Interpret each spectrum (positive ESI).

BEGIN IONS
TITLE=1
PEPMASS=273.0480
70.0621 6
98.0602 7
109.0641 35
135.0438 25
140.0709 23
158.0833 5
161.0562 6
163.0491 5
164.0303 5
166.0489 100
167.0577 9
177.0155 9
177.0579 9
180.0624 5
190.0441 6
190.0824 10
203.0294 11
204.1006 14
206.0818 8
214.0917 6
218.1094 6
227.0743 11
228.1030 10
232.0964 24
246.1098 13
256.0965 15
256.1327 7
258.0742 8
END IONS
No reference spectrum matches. No formula scored well. By mass alone: 98.0602 C5H8NO+. RT 3.3 min.

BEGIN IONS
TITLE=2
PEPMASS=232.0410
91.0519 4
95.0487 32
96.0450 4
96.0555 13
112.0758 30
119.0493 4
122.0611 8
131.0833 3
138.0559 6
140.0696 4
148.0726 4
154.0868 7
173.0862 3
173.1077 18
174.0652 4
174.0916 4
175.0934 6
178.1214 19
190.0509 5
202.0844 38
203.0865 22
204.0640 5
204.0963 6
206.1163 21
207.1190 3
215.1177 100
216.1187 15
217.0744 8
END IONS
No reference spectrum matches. No formula scored well. By mass alone: 138.0559 C7H8NO2+. RT 3.3 min.

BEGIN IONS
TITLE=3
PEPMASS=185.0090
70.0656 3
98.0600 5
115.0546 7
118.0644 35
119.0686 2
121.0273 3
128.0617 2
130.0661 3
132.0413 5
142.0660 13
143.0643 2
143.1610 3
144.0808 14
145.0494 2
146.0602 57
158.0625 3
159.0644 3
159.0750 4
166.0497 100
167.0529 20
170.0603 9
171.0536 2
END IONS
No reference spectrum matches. No formula scored well. RT 3.3 min.

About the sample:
Organism or sample type: Lecanicillium psalliotae
Instrument: Xevo TQ MS
Medium: brown rice
Strain: H35
Data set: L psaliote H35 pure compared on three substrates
